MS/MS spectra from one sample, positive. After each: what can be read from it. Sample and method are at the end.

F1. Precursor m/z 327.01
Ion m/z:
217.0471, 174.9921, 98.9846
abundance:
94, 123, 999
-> Formula: undetermined. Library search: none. Observed at 1278 s.

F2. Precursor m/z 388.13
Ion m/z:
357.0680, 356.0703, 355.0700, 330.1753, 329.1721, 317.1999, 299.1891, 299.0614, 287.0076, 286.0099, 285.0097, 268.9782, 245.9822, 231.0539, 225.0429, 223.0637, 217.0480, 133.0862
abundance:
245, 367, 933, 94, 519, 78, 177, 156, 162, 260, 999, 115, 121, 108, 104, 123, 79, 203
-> Likely siloxane background ion. Confidence 0.95. Observed at 1279 s.

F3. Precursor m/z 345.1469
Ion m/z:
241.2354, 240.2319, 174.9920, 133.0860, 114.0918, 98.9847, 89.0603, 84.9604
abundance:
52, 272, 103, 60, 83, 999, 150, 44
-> Low-mass fragments fit 114.0918 C6H12NO+, 89.0603 C4H9O2+. Often a marker: 89.0603 (polyethylene glycol unit); isomers are possible. Formula: undetermined. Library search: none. Observed at 1279 s.

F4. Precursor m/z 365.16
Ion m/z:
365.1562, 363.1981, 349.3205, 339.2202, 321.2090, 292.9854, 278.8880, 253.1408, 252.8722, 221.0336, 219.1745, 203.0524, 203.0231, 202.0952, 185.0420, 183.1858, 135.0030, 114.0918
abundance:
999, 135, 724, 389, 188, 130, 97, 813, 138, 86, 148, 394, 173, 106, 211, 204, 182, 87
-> Low-mass fragments fit 114.0918 C6H12NO+. Formula: undetermined. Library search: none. Observed at 1281 s.

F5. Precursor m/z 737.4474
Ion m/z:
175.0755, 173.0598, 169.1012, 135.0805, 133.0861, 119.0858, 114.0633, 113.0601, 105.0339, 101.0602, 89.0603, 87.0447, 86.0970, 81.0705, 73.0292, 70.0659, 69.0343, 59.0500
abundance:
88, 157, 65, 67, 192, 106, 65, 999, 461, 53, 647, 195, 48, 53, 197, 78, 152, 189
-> Low-mass fragments fit 133.0861 C6H13O3+, 119.0858 C9H11+, 113.0601 C6H9O2+, 101.0602 C5H9O2+, 89.0603 C4H9O2+, 87.0447 C4H7O2+, 81.0705 C6H9+, 73.0292 C3H5O2+, 70.0659 C4H8N+, 69.0343 C4H5O+, 59.0500 C3H7O+. Often a marker: 133.0861 (polyethylene glycol unit), 89.0603 (polyethylene glycol unit); isomers are possible. Formula: undetermined. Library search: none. Observed at 1282 s.

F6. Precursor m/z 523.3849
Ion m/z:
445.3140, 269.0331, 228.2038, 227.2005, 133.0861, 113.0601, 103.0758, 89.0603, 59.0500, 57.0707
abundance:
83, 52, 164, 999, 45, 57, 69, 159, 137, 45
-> Low-mass fragments fit 113.0601 C6H9O2+, 103.0758 C5H11O2+, 89.0603 C4H9O2+, 59.0500 C3H7O+. Often a marker: 89.0603 (polyethylene glycol unit); isomers are possible. Formula: undetermined. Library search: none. Observed at 1282 s.

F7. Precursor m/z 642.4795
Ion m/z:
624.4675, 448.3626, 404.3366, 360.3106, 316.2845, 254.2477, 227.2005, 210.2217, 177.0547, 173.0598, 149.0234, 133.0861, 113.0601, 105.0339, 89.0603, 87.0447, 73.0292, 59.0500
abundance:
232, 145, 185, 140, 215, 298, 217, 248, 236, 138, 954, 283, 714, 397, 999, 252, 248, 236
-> Low-mass fragments fit 133.0861 C6H13O3+, 113.0601 C6H9O2+, 89.0603 C4H9O2+, 87.0447 C4H7O2+, 73.0292 C3H5O2+, 59.0500 C3H7O+. Often a marker: 133.0861 (polyethylene glycol unit), 89.0603 (polyethylene glycol unit); isomers are possible. Formula: undetermined. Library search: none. Observed at 1283 s.

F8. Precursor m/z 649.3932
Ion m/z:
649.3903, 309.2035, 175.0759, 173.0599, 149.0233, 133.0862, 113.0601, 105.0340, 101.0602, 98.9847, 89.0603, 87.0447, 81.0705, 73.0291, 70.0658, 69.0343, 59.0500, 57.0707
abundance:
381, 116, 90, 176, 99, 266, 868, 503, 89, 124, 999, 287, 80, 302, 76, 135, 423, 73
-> Low-mass fragments fit 133.0862 C6H13O3+, 113.0601 C6H9O2+, 101.0602 C5H9O2+, 89.0603 C4H9O2+, 87.0447 C4H7O2+, 81.0705 C6H9+, 73.0291 C3H5O2+, 70.0658 C4H8N+, 69.0343 C4H5O+, 59.0500 C3H7O+. Often a marker: 133.0862 (polyethylene glycol unit), 89.0603 (polyethylene glycol unit); isomers are possible. Formula: undetermined. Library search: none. Observed at 1283 s.

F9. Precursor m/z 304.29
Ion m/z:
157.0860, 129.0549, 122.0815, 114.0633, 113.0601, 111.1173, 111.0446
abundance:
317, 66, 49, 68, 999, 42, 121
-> Formula: undetermined. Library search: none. Observed at 1283 s.

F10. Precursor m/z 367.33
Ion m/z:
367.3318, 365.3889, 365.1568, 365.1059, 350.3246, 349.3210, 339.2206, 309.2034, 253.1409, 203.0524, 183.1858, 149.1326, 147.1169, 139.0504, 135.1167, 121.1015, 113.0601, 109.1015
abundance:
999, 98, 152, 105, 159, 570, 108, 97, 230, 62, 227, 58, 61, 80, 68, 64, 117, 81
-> Low-mass fragments fit 149.1326 C11H17+, 147.1169 C11H15+, 139.0504 C6H7N2O2+, 121.1015 C9H13+, 113.0601 C6H9O2+, 109.1015 C8H13+. Formula: undetermined. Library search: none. Observed at 1284 s.

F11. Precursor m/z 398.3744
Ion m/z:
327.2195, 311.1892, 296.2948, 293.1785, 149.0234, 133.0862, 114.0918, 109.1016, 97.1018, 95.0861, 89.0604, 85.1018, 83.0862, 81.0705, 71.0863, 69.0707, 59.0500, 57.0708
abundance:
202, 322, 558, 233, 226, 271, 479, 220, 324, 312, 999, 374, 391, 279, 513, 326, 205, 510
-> Low-mass fragments fit 133.0862 C6H13O3+, 114.0918 C6H12NO+, 109.1016 C8H13+, 97.1018 C7H13+, 95.0861 C7H11+, 89.0604 C4H9O2+, 85.1018 C6H13+, 83.0862 C6H11+, 81.0705 C6H9+, 71.0863 C5H11+, 69.0707 C5H9+, 59.0500 C3H7O+. Often a marker: 133.0862 (polyethylene glycol unit), 89.0604 (polyethylene glycol unit); isomers are possible. Formula: undetermined. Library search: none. Observed at 1284 s.

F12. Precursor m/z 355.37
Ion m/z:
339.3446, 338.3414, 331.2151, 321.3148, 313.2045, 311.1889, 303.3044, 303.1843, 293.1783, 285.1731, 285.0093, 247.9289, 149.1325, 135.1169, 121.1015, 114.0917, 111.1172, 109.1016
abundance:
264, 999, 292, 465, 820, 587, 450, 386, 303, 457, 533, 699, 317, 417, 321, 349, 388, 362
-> Low-mass fragments fit 149.1325 C11H17+, 135.1169 C10H15+, 121.1015 C9H13+, 114.0917 C6H12NO+, 111.1172 C8H15+, 109.1016 C8H13+. Formula: undetermined. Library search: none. Observed at 1284 s.

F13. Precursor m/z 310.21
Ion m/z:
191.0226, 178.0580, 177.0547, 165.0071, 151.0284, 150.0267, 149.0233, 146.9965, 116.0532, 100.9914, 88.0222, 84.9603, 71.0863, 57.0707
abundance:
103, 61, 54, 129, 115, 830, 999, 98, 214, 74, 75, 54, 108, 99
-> Low-mass fragments fit 71.0863 C5H11+, 57.0707 C4H9+. Formula: undetermined. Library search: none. Observed at 1286 s.

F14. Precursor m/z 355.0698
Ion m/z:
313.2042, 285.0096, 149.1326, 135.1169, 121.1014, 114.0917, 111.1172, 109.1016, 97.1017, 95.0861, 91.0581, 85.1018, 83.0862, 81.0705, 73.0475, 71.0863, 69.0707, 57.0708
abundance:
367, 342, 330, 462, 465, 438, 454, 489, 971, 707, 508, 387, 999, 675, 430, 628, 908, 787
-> Low-mass fragments fit 149.1326 C11H17+, 135.1169 C10H15+, 121.1014 C9H13+, 114.0917 C6H12NO+, 111.1172 C8H15+, 109.1016 C8H13+, 97.1017 C7H13+, 95.0861 C7H11+, 85.1018 C6H13+, 83.0862 C6H11+, 81.0705 C6H9+, 71.0863 C5H11+, 69.0707 C5H9+. Formula: undetermined. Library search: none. Observed at 1287 s.

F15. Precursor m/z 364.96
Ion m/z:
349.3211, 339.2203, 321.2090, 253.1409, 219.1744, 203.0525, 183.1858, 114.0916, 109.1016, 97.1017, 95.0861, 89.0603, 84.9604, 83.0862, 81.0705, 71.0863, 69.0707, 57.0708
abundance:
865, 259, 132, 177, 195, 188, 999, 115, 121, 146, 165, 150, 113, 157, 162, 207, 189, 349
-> Low-mass fragments fit 114.0916 C6H12NO+, 109.1016 C8H13+, 97.1017 C7H13+, 95.0861 C7H11+, 89.0603 C4H9O2+, 83.0862 C6H11+, 81.0705 C6H9+, 71.0863 C5H11+, 69.0707 C5H9+. Often a marker: 89.0603 (polyethylene glycol unit); isomers are possible. Formula: undetermined. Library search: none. Observed at 1287 s.

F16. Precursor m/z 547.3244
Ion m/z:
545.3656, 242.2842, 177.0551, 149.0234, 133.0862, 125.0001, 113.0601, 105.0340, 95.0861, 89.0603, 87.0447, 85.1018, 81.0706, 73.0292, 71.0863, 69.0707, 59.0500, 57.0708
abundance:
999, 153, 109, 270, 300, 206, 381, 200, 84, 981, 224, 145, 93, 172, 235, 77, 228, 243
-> Low-mass fragments fit 133.0862 C6H13O3+, 113.0601 C6H9O2+, 95.0861 C7H11+, 89.0603 C4H9O2+, 87.0447 C4H7O2+, 85.1018 C6H13+, 81.0706 C6H9+, 73.0292 C3H5O2+, 71.0863 C5H11+, 69.0707 C5H9+, 59.0500 C3H7O+. Often a marker: 133.0862 (polyethylene glycol unit), 89.0603 (polyethylene glycol unit); isomers are possible. Formula: undetermined. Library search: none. Observed at 1287 s.

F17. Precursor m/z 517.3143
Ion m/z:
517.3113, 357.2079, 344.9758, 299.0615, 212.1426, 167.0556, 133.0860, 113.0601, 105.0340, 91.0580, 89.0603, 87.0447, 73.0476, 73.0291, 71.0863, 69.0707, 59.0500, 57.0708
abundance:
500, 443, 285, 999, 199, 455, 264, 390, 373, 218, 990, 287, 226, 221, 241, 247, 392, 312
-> Low-mass fragments fit 113.0601 C6H9O2+, 89.0603 C4H9O2+, 87.0447 C4H7O2+, 73.0291 C3H5O2+, 71.0863 C5H11+, 69.0707 C5H9+. Often a marker: 89.0603 (polyethylene glycol unit); isomers are possible. Formula: undetermined. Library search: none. Observed at 1288 s.

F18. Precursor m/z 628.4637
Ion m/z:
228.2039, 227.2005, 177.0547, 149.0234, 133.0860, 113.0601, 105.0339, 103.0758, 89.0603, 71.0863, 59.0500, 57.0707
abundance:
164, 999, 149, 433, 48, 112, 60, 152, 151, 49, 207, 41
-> Low-mass fragments fit 113.0601 C6H9O2+, 103.0758 C5H11O2+, 89.0603 C4H9O2+, 59.0500 C3H7O+. Often a marker: 89.0603 (polyethylene glycol unit); isomers are possible. Formula: undetermined. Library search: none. Observed at 1288 s.

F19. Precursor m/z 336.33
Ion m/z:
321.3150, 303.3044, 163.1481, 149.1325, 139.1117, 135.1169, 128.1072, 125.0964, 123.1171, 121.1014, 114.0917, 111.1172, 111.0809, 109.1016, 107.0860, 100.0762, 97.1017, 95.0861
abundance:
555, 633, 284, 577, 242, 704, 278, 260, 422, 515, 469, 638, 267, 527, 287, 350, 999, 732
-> Low-mass fragments fit 135.1169 C10H15+, 128.1072 C7H14NO+, 125.0964 C8H13O+, 123.1171 C9H15+, 121.1014 C9H13+, 114.0917 C6H12NO+, 111.1172 C8H15+, 111.0809 C7H11O+, 109.1016 C8H13+, 107.0860 C8H11+, 100.0762 C5H10NO+, 97.1017 C7H13+, 95.0861 C7H11+. Formula: undetermined. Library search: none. Observed at 1289 s.

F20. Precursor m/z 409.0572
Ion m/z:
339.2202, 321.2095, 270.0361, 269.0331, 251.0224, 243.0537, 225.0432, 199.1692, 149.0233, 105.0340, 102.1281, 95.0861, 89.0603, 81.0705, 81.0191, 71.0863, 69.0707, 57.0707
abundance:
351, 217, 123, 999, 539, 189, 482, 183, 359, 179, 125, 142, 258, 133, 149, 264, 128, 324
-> Low-mass fragments fit 102.1281 C6H16N+, 95.0861 C7H11+, 89.0603 C4H9O2+, 81.0705 C6H9+, 71.0863 C5H11+, 69.0707 C5H9+, 57.0707 C4H9+. Often a marker: 89.0603 (polyethylene glycol unit); isomers are possible. Formula: undetermined. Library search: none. Observed at 1289 s.

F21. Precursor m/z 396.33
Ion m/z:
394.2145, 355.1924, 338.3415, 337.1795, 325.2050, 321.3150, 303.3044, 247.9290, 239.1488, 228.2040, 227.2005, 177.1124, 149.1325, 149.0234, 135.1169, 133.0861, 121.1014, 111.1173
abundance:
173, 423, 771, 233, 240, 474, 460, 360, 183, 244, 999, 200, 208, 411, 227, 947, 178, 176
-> Low-mass fragments fit 149.1325 C11H17+, 135.1169 C10H15+, 133.0861 C6H13O3+, 121.1014 C9H13+, 111.1173 C8H15+. Often a marker: 133.0861 (polyethylene glycol unit); isomers are possible. Formula: undetermined. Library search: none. Observed at 1289 s.

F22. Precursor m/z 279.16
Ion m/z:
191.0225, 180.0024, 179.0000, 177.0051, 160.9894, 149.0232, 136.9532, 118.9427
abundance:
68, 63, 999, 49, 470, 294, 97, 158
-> Probably not a sample metabolite as such: calcium adduct ion, CaC11H26N3ONa+. Confidence 0.58. Observed at 1290 s.

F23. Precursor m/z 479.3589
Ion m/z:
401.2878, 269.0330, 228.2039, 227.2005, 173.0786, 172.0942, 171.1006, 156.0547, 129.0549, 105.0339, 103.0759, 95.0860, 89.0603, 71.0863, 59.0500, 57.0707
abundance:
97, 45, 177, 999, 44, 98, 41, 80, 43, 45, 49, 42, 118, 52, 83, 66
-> Low-mass fragments fit 89.0603 C4H9O2+, 71.0863 C5H11+, 59.0500 C3H7O+, 57.0707 C4H9+. Formula: undetermined. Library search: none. Observed at 1290 s.

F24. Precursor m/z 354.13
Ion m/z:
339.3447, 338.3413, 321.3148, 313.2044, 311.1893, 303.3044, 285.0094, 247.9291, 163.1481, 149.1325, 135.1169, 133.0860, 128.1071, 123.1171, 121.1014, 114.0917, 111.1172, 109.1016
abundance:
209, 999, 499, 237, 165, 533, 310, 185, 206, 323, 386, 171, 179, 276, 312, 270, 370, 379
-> Low-mass fragments fit 149.1325 C11H17+, 135.1169 C10H15+, 128.1071 C7H14NO+, 123.1171 C9H15+, 121.1014 C9H13+, 114.0917 C6H12NO+, 111.1172 C8H15+, 109.1016 C8H13+. Formula: undetermined. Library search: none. Observed at 1290 s.

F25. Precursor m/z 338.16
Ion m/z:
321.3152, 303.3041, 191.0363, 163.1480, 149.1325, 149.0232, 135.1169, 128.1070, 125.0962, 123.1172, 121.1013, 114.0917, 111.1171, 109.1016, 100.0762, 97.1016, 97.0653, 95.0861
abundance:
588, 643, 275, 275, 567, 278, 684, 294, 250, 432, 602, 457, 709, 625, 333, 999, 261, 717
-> Low-mass fragments fit 149.1325 C11H17+, 135.1169 C10H15+, 125.0962 C8H13O+, 123.1172 C9H15+, 121.1013 C9H13+, 114.0917 C6H12NO+, 111.1171 C8H15+, 109.1016 C8H13+, 100.0762 C5H10NO+, 97.1016 C7H13+, 97.0653 C6H9O+, 95.0861 C7H11+. Formula: undetermined. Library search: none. Observed at 1290 s.

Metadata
Species: Theonella swinhoei
Mass spectrometer: Q Exactive
Preparation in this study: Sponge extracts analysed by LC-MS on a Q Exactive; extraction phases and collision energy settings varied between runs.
Study: Theonella swinhoei (white chemotype)
Repository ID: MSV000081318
